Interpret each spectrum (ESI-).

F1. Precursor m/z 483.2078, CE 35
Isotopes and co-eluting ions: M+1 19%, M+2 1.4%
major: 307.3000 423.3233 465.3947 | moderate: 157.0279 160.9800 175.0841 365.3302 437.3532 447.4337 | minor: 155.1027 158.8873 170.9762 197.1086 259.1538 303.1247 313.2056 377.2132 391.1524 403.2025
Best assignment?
The ion is C20H35O13-. A better scan would help confirm this. Much of the strong signal is not assigned to this ion. Eluted at 36.1 min.

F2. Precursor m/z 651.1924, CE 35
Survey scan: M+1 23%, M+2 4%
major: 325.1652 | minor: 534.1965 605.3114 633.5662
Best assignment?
The ion is C30H35O16-. A better scan would help confirm this. Eluted at 36.3 min.
Annotated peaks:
325.1652 = C17H25O6-

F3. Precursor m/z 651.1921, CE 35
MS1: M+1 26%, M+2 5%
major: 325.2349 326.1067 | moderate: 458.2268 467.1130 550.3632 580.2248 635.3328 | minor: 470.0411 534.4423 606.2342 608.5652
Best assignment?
The ion is C30H35O16-. A better scan would help confirm this. Much of the strong signal is not assigned to this ion. Eluted at 36.2 min.

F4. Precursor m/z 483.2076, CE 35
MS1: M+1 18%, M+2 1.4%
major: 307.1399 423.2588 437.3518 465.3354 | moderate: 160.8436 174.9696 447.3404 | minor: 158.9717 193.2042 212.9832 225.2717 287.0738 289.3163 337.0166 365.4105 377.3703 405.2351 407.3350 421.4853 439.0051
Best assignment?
The ion is C20H35O13-. A better scan would help confirm this. Much of the strong signal is not assigned to this ion. Eluted at 36.3 min.

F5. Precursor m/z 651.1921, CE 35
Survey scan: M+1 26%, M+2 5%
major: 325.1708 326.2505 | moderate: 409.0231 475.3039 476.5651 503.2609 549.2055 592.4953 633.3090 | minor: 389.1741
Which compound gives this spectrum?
The ion is C30H35O16-. A better scan would help confirm this. Much of the strong signal is not assigned to this ion. Eluted at 36.2 min.

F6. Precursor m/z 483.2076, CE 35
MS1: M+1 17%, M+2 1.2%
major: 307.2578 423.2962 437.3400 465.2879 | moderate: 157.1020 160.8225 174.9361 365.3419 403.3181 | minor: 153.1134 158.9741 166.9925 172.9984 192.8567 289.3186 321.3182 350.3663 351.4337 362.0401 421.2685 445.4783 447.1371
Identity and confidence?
The ion is C20H35O13-. A better scan would help confirm this. Much of the strong signal is not assigned to this ion. Eluted at 36.4 min.

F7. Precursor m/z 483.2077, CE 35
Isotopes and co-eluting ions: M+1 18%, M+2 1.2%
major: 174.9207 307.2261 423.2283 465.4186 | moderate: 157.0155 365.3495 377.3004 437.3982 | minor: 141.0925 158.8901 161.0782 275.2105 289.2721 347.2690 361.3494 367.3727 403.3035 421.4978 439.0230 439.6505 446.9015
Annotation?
The ion is C20H35O13-. A better scan would help confirm this. Much of the strong signal is not assigned to this ion. Eluted at 36.3 min.

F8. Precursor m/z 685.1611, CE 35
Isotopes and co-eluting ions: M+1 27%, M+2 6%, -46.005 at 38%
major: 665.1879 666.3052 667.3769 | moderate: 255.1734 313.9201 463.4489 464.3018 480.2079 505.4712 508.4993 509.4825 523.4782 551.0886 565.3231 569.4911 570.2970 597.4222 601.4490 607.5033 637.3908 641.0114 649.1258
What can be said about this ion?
Best ion formula, uncertain: C29H33O19-. Much of the strong signal is not assigned to this ion. Eluted at 36.5 min.

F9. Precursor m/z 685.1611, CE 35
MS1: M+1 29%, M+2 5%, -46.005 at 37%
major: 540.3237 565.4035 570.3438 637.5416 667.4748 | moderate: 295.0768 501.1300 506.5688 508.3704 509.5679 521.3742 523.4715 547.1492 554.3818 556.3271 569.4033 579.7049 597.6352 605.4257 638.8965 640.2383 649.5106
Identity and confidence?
Best ion formula, uncertain: C29H33O19-. Much of the strong signal is not assigned to this ion. Eluted at 36.4 min.

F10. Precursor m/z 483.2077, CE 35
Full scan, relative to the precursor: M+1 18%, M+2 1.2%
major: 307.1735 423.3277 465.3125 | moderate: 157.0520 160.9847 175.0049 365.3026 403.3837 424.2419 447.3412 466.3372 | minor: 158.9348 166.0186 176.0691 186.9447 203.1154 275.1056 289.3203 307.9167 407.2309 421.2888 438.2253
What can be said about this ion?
The ion is C20H35O13-. A better scan would help confirm this. Much of the strong signal is not assigned to this ion. Eluted at 36.3 min.

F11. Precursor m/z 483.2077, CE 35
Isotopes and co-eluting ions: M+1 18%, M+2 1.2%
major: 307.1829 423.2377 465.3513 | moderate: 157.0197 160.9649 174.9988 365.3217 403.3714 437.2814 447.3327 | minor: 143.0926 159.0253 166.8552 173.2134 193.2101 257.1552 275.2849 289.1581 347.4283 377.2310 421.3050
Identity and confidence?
The ion is C20H35O13-. A better scan would help confirm this. Much of the strong signal is not assigned to this ion. Eluted at 36.2 min.

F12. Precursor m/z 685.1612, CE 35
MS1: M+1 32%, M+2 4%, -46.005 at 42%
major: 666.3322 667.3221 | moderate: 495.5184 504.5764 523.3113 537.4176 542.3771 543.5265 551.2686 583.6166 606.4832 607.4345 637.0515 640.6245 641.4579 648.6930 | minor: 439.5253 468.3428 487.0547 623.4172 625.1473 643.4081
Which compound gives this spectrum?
Best ion formula, uncertain: C29H33O19-. Much of the strong signal is not assigned to this ion. Eluted at 36.4 min.

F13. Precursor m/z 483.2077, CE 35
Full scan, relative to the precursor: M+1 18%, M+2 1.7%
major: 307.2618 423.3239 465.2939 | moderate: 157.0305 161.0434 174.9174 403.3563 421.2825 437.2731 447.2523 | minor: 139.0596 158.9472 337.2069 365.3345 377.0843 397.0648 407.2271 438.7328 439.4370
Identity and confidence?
The ion is C20H35O13-. A better scan would help confirm this. Much of the strong signal is not assigned to this ion. Eluted at 36.2 min.

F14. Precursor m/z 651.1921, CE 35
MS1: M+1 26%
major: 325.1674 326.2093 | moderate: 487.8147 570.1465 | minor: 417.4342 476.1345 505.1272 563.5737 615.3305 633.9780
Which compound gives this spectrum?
Best ion formula, uncertain: C30H35O16-. Eluted at 36.2 min.

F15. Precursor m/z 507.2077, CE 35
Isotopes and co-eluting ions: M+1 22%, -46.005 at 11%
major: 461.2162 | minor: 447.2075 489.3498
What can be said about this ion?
The ion is C22H35O13-. A better scan would help confirm this. Much of the strong signal is not assigned to this ion. Eluted at 36.5 min.

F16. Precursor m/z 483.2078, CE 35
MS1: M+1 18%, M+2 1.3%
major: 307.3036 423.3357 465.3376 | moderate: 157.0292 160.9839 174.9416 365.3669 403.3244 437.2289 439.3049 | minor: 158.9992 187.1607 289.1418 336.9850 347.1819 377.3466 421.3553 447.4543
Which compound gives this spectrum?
The ion is C20H35O13-. A better scan would help confirm this. Much of the strong signal is not assigned to this ion. Eluted at 36.1 min.

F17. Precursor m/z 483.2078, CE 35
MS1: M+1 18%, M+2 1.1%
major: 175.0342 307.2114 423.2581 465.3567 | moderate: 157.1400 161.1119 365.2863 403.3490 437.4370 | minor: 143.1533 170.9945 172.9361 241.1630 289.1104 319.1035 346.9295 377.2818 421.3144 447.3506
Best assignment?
The ion is C20H35O13-. A better scan would help confirm this. Much of the strong signal is not assigned to this ion. Eluted at 36.2 min.

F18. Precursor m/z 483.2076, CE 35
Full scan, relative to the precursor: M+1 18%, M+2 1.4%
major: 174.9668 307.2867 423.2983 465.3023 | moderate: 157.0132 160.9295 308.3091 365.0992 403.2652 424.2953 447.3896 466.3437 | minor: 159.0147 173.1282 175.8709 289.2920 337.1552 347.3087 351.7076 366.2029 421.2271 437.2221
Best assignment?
The ion is C20H35O13-. A better scan would help confirm this. Much of the strong signal is not assigned to this ion. Eluted at 36.3 min.

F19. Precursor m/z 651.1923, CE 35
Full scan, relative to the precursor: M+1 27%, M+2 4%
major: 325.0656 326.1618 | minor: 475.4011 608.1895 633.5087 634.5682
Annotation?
Best ion formula, uncertain: C30H35O16-. Eluted at 36.1 min.

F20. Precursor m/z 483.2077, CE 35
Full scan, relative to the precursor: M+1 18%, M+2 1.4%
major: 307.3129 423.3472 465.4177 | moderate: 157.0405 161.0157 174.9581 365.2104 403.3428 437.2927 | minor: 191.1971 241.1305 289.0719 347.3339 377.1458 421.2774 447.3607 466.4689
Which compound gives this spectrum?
The ion is C20H35O13-. A better scan would help confirm this. Much of the strong signal is not assigned to this ion. Eluted at 36.2 min.

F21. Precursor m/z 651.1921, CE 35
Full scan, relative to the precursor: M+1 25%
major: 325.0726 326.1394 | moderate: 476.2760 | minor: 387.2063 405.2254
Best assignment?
The ion is C30H35O16-. A better scan would help confirm this. Eluted at 36.2 min.

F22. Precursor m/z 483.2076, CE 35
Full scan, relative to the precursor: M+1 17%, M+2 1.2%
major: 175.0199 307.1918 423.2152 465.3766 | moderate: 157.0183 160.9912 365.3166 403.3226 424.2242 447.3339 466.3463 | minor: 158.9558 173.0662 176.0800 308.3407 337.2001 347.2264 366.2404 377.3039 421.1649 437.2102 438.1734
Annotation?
Best ion formula, uncertain: C20H35O13-. Much of the strong signal is not assigned to this ion. Eluted at 36.4 min.

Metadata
Listed for the study as a whole: Petroselinum crispum, blank sample
Mass spectrometer: LTQ-FT (Thermo Fisher Scientific)
Run details: tissue: shoot; cultivar: Paramount; organism: Petroselinum crispum; treatment: cultivation shelf grown
Study: LC-MS analysis of parsley
Accession: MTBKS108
